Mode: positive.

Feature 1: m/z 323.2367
62.060 [3098], 81.070 [1892] (C6H9+), 93.070 [1929] (C7H9+), 95.085 [3267] (C7H11+), 107.086 [1792] (C8H11+), 109.101 [2372] (C8H13+), 121.101 [1675] (C9H13+), 123.117 [1246] (C9H15+), 133.101 [1343] (C10H13+), 137.096 [729] (C9H13O+), 199.147 [1567] (C15H19+), 265.194 [1444], 305.224 [1360], 323.235 [10000] (C23H31O+ (precursor))
-> Ion formula probably C23H31O+. May be an in-source fragment. RT 5.5 min.

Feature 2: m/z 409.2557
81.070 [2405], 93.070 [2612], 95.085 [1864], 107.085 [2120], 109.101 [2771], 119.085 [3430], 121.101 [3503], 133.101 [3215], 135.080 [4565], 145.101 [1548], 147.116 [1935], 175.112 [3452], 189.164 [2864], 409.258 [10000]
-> Small ions: 147.116 C11H15+, 145.101 C11H13+, 135.080 C9H11O+, 133.101 C10H13+, 121.101 C9H13+, 119.085 C9H11+, 109.101 C8H13+, 107.085 C8H11+, 95.085 C7H11+, 93.070 C7H9+, 81.070 C6H9+. RT 5.3 min.

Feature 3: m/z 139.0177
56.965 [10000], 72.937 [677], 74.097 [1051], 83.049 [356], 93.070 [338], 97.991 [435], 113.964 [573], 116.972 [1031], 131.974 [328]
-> Likely inorganic or metal-containing ion. RT 5.3 min.

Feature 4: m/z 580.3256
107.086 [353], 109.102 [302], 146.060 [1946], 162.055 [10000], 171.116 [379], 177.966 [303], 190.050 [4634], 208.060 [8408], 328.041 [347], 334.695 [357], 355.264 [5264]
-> Tentative formulas, best first: C34H46NO7+, score 0.80. If C34H46NO7+: peaks explained: 355.264 C24H35O2+, 208.060 C10H10NO4+, 190.050 C10H8NO3+, 162.055 C9H8NO2+, 146.060 C9H8NO+. RT 5.6 min.

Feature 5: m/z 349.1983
60.918 [229], 68.999 [302], 95.085 [276] (C7H11+), 179.143 [687] (C12H19O+), 331.187 [1866] (C18H28NaO4+ loss of H2O), 349.199 [10000] (C18H30NaO5+ (precursor))
-> Ion formula probably C18H30NaO5+. RT 5.6 min.

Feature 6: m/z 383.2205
72.081 [1100], 81.070 [1426] (C6H9+), 95.086 [3489] (C7H11+), 105.070 [1293] (C8H9+), 109.101 [2915] (C8H13+), 121.101 [1244] (C9H13+), 133.101 [1138] (C10H13+), 135.117 [1179] (C10H15+), 161.132 [1298] (C12H17+), 215.179 [1294] (C16H23+), 319.223 [2639], 365.210 [4658] (C22H30NaO3+ loss of H2O), 365.318 [4133], 383.219 [10000] (C22H32NaO4+ (precursor))
-> Ion formula probably C22H32NaO4+. A better scan would help confirm this. RT 5.3 min.

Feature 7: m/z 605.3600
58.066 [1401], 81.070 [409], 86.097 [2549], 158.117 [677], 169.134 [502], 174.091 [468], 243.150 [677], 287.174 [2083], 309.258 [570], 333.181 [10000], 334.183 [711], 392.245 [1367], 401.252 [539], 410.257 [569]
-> Small ions: 169.134 C9H17N2O+, 86.097 C5H12N+, 58.066 C3H8N+. RT 5.4 min.

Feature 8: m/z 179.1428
56.965 [10000], 67.055 [1953] (C5H7+), 79.054 [1281] (C6H7+), 81.070 [2791] (C6H9+ loss of C6H10O), 91.054 [1449] (C7H7+ loss of C5H12O), 93.070 [1443] (C7H9+ loss of C5H10O), 95.086 [3252] (C7H11+ loss of C5H8O), 97.991 [4375], 105.070 [1243] (C8H9+ loss of C4H10O), 116.002 [3240], 119.085 [1418] (C9H11+ loss of C3H8O), 133.101 [1462] (C10H13+ loss of C2H6O), 161.132 [1703] (C12H17+ loss of H2O), 179.143 [4014] (C12H19O+ (precursor))
-> C12H19O+; most likely C12H18O as [M+H]+. No structure assigned. RT 5.6 min.
Candidates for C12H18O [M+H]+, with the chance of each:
- 2-cyclohexylidenecyclohexan-1-one, O=C1CCCCC1=C1CCCCC1: 0.11
- dodeca-2,4,6-trienal, CCCCCC=CC=CC=CC=O: 0.05
- other: 0.84

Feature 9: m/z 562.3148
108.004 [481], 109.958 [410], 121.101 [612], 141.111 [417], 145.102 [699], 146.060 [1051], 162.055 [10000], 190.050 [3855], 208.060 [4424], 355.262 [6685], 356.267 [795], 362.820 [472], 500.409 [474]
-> Tentative formulas, best first: C34H44NO6+, score 0.53. If C34H44NO6+: main product ions: 355.262 C24H35O2+, 208.060 C10H10NO4+, 190.050 C10H8NO3+, 162.055 C9H8NO2+, 146.060 C9H8NO+, 145.102 C11H13+, 121.101 C9H13+. RT 5.6 min.

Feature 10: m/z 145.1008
62.929 [409], 91.054 [336] (C7H7+ loss of C4H6), 103.054 [125] (C8H7+ loss of C3H6), 103.956 [157], 105.070 [1160] (C8H9+ loss of C3H4), 117.070 [1063] (C9H9+ loss of C2H4), 121.966 [1827], 122.019 [672], 128.050 [116], 128.062 [87], 129.070 [185] (C10H9+ loss of CH4), 130.078 [927] (C10H10+•), 143.085 [359], 145.101 [10000] (C11H13+ (precursor))
-> The ion is C11H13+. May be an in-source fragment. RT 5.4 min.

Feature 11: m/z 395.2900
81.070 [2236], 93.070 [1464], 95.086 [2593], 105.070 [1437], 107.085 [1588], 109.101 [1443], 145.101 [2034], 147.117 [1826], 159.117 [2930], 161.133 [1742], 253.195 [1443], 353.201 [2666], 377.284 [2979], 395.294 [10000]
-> Small ions: 161.133 C12H17+, 159.117 C12H15+, 147.117 C11H15+, 145.101 C11H13+, 109.101 C8H13+, 107.085 C8H11+, 105.070 C8H9+, 95.086 C7H11+, 93.070 C7H9+, 81.070 C6H9+. RT 5.4 min.

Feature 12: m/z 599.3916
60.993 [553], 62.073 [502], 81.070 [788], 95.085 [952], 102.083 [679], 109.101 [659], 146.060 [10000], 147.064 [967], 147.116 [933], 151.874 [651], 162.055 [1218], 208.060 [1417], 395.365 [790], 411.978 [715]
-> Ion formula probably C36H55O7+. A better scan would help confirm this. Some main peaks are unassigned, so the spectrum may be mixed. RT 5.5 min.

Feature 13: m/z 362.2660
67.055 [1149] (C5H7+), 69.070 [2183] (C5H9+), 72.081 [705] (C4H10N+), 81.070 [3250] (C6H9+), 93.070 [1097] (C7H9+), 95.085 [1885] (C7H11+), 109.101 [984] (C8H13+), 119.086 [682] (C9H11+), 121.101 [928] (C9H13+), 123.117 [676] (C9H15+), 147.116 [685] (C11H15+), 279.230 [985] (C16H32NaO2+ loss of C4H5NO), 343.222 [671], 362.268 [10000] (C20H37NNaO3+ (precursor))
-> Likely the lipid FA 18:1 amide of glycine (C20H37NO3, [M+Na]+). RT 5.3 min.

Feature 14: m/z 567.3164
69.070 [448] (C5H9+), 70.065 [379], 86.096 [6143] (C5H12N+), 116.071 [2323] (C5H10NO2+), 198.091 [8433] (C13H12NO+), 199.094 [550], 226.086 [10000] (C14H12NO2+), 227.089 [714], 229.154 [760] (C11H21N2O3+), 311.176 [886] (C19H23N2O2+), 339.170 [3491] (C20H23N2O3+)
-> C31H43N4O6+; most likely C31H42N4O6 as [M+H]+. No structure assigned. Another ion of the same compound would help confirm this. RT 5.4 min.

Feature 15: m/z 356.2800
60.045 [2451] (C2H6NO+), 67.055 [1060] (C5H7+), 81.070 [2246] (C6H9+), 95.085 [2339] (C7H11+), 107.085 [840] (C8H11+), 109.101 [1395] (C8H13+), 121.101 [873] (C9H13+), 133.101 [584] (C10H13+), 135.117 [823] (C10H15+), 147.117 [719] (C11H15+), 161.132 [571] (C12H17+), 296.258 [956] (C18H34NO2+ loss of C2H4O2), 314.268 [1560] (C18H36NO3+ loss of C2H2O), 356.279 [10000] (C20H38NO4+ (precursor))
-> C20H38NO4+; most likely C20H37NO4 as [M+H]+. No structure assigned. RT 5.3 min.

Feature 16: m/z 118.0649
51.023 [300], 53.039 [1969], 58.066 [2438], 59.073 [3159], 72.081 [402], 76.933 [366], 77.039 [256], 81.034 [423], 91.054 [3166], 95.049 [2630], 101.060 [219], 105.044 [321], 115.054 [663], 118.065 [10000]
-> The ion is C8H8N+. RT 5.4 min.

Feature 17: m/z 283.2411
81.070 [1136] (C6H9+), 95.086 [1039] (C7H11+), 107.086 [972] (C8H11+), 109.101 [468] (C8H13+), 119.086 [312] (C9H11+), 121.101 [512] (C9H13+), 133.101 [367] (C10H13+), 135.117 [355] (C10H15+), 147.117 [470] (C11H15+), 159.117 [327] (C12H15+), 173.133 [426] (C13H17+), 213.165 [406] (C16H21+ loss of C5H10), 227.179 [399] (C17H23+ loss of C4H8), 283.241 [10000] (C21H31+ (precursor))
-> Ion formula probably C21H31+. RT 5.4 min.
Candidates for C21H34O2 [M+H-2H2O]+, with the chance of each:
- C=CC1CCC2C3C(O)CC4CC(O)CCC4(C)C3CCC12C: 0.12
- 3alpha-hydroxy-5alpha-pregnan-20-one, CC(=O)C1CCC2C3CCC4CC(O)CCC4(C)C3CCC12C: 0.03
- other: 0.85

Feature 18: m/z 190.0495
91.054 [410] (C7H7+ loss of C3HNO3), 97.101 [552], 119.085 [525], 133.101 [1127], 135.080 [572], 146.060 [979] (C9H8NO+ loss of CO2), 148.038 [384], 149.023 [586] (C8H5O3+ loss of C2H3N), 161.132 [473], 162.055 [10000] (C9H8NO2+ loss of CO), 163.058 [541], 171.116 [669], 172.039 [547] (C10H6NO2+ loss of H2O), 174.104 [681]
-> C10H8NO3+; most likely C10H7NO3 as [M+H]+. No structure assigned. RT 5.6 min.

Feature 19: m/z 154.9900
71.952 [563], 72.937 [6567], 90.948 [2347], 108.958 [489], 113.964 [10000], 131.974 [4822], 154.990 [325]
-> Likely inorganic or metal-containing ion. RT 5.3 min.

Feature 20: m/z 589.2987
138.053 [1022] (C5H9NNaO2+), 198.091 [779] (C13H12NO+), 248.068 [875] (C14H11NNaO2+), 251.136 [320] (C11H20N2NaO3+), 266.078 [2100], 333.156 [2329] (C16H21N4O4+), 360.167 [861] (C20H23N3NaO2+), 361.155 [336] (C22H21N2O3+), 379.162 [3940], 380.165 [260], 446.241 [2585] (C25H33N3NaO3+), 447.241 [335], 492.247 [3062] (C26H35N3NaO5+ loss of C5H7NO), 589.299 [10000] (C31H42N4NaO6+ (precursor))
-> C31H42N4NaO6+; most likely C31H42N4O6 as [M+Na]+. No structure assigned. RT 5.4 min.

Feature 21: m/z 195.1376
67.055 [3154] (C5H7+), 71.952 [1766], 79.054 [2274] (C6H7+), 81.070 [5059] (C6H9+), 83.049 [1649] (C5H7O+), 93.070 [4385] (C7H9+), 95.085 [2891] (C7H11+), 107.086 [1699] (C8H11+ loss of C4H8O2), 113.964 [10000], 131.974 [5156], 135.044 [2356], 135.117 [2363] (C10H15+ loss of C2H4O2), 159.117 [1992] (C12H15+ loss of 2 H2O), 195.138 [2385] (C12H19O2+ (precursor))
-> The ion is C12H19O2+. RT 5.5 min.

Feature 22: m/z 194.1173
58.066 [2041] (C3H8N+), 71.952 [2019], 81.070 [338] (C6H9+), 93.070 [316] (C7H9+), 95.049 [580] (C6H7O+ loss of C5H9NO), 107.049 [424] (C7H7O+ loss of C4H9NO), 111.968 [797], 112.978 [550], 129.979 [598], 130.989 [817], 133.101 [336] (C10H13+ loss of CH3NO2), 135.044 [7192] (C8H7O2+ loss of C3H9N), 167.071 [560], 194.117 [10000] (C11H16NO2+ (precursor))
-> C11H16NO2+; most likely C11H16NO2 as [M]+. No structure assigned. RT 5.6 min.
Candidates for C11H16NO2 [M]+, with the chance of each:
- (4-carboxyphenyl)methyl-trimethylazanium, C[N+](C)(C)Cc1ccc(C(=O)O)cc1: 0.48
- (3-carboxyphenyl)methyl-trimethylazanium, C[N+](C)(C)Cc1cccc(C(=O)O)c1: 0.03
- other: 0.49

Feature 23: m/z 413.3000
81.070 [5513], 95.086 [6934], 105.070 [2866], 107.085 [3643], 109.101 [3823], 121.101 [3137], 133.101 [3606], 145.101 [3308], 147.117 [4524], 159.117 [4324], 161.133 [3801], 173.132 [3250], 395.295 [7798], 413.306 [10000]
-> Small ions: 173.132 C13H17+, 161.133 C12H17+, 159.117 C12H15+, 147.117 C11H15+, 145.101 C11H13+, 133.101 C10H13+, 121.101 C9H13+, 109.101 C8H13+, 107.085 C8H11+, 105.070 C8H9+, 95.086 C7H11+, 81.070 C6H9+. RT 5.3 min.

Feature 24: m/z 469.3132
81.070 [611] (C6H9+), 95.086 [273] (C7H11+), 105.070 [184] (C8H9+), 107.086 [351] (C8H11+), 109.101 [597] (C8H13+), 115.036 [1404] (C3H8NaO3+), 121.101 [240] (C9H13+), 130.049 [269], 145.101 [209] (C11H13+), 165.091 [190] (C10H13O2+), 377.267 [1505], 447.243 [224], 451.244 [238], 469.313 [10000] (C24H46NaO7+ (precursor))
-> C24H46NaO7+; most likely C24H46O7 as [M+Na]+. No structure assigned. RT 5.3 min.

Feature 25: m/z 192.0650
93.070 [487] (C7H9+ loss of C3HNO3), 107.085 [541], 121.101 [638], 133.101 [373], 135.080 [1309], 135.117 [1749], 145.101 [549], 146.060 [10000] (C9H8NO+ loss of CH2O2), 147.063 [374], 147.117 [370], 163.112 [632], 173.096 [872], 174.055 [720] (C10H8NO2+ loss of H2O), 176.083 [424]
-> C10H10NO3+; most likely C10H9NO3 as [M+H]+. No structure assigned. RT 5.5 min.

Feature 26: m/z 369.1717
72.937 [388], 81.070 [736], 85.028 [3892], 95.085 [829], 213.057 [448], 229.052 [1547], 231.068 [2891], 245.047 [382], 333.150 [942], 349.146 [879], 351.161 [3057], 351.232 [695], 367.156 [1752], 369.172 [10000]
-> Losses from the precursor: H2O to 351.161, 2 H2O to 333.150. Small ions: 95.085 C7H11+, 85.028 C4H5O2+, 81.070 C6H9+. Tentative formulas, best first: C21H26N2O2P+, score 0.10. RT 5.3 min.

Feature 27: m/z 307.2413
81.070 [876] (C6H9+), 95.085 [874] (C7H11+), 105.070 [466] (C8H9+), 107.086 [718] (C8H11+), 109.101 [611] (C8H13+), 133.101 [434] (C10H13+), 145.101 [561] (C11H13+), 147.117 [930] (C11H15+), 159.116 [582] (C12H15+), 197.132 [1165] (C15H17+), 199.148 [774] (C15H19+), 211.148 [839] (C16H19+ loss of C7H12), 213.163 [443] (C16H21+ loss of C7H10), 307.241 [10000] (C23H31+ (precursor))
-> Ion formula probably C23H31+. Another ion of the same compound would help confirm this. RT 5.5 min.

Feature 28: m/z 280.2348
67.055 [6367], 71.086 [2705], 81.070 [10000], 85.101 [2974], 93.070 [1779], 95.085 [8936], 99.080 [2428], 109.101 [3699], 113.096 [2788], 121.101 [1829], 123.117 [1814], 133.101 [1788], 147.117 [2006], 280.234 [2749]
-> The ion is C18H31O2+. Class: Fatty Acyls. The selected precursor is its M+1 isotope peak. RT 5.6 min.

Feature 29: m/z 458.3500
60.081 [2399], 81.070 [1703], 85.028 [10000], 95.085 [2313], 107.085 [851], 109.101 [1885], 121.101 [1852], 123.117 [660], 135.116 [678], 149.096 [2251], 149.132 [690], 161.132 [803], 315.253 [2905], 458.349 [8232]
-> Small ions: 161.132 C12H17+, 149.132 C11H17+, 149.096 C10H13O+, 135.116 C10H15+, 123.117 C9H15+, 121.101 C9H13+, 109.101 C8H13+, 107.085 C8H11+, 95.085 C7H11+, 85.028 C4H5O2+, 81.070 C6H9+, 60.081 C3H10N+. RT 5.5 min.

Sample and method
Source: Homo sapiens
Mass spectrometer: Q Exactive
Preparation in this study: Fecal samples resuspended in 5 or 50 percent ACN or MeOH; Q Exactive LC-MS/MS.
Sample: extract: 5% acetonitrile; material: feces
Dataset: Fecal characterization test dataset
Tags: feces
Accession: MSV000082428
